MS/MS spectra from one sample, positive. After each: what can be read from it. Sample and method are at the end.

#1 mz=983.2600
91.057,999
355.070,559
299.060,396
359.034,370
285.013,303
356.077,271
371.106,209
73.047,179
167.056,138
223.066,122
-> Reads as siloxane background ion. Retention 349 s.

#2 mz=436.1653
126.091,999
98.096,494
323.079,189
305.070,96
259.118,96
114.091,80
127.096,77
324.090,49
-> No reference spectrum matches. Ranked ion formulas (unconfirmed): C18H32NO7P2+ 0.14. Retention 213 s.

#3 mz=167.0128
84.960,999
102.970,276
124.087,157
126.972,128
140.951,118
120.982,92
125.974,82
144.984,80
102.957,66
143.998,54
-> Reads as inorganic or metal-containing ion. Retention 317 s.

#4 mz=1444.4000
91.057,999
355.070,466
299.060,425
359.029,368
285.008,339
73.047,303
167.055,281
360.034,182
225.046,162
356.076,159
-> Reads as siloxane background ion. Retention 343 s.

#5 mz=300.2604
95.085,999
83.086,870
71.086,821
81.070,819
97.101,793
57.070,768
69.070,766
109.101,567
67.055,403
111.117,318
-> Likely formula C18H34O3 ([M+H]+, ion C18H35O3+). Likely class: Fatty Acyls. What was isolated is the M+1 isotope of that ion. Retention 325 s.

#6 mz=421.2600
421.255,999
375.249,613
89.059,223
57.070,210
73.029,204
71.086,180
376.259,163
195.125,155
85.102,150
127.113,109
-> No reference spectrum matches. No confident formula. Retention 334 s.

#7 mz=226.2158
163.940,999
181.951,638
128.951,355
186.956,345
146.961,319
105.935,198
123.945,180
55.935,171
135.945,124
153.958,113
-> Best ion formula, uncertain: C14H28NO+. This ion alone may not settle the call. Some main peaks are unassigned, so the spectrum may be mixed. Retention 215 s.

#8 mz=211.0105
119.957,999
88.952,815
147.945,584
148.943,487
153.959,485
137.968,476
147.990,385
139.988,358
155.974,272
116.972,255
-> Reads as inorganic or metal-containing ion. Retention 463 s.

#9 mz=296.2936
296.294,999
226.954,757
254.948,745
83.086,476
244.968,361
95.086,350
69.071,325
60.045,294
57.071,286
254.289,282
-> Best ion formula, uncertain: C19H38NO+. This spectrum alone may not be enough to confirm it. Retention 304 s.

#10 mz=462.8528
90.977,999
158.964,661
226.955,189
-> Likely salt cluster ion: C4H8O10Cl2Na6K+. Retention 354 s.

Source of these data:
Instrument: Q Exactive
Sample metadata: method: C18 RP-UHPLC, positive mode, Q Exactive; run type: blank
Data set: ONR HumanStudy
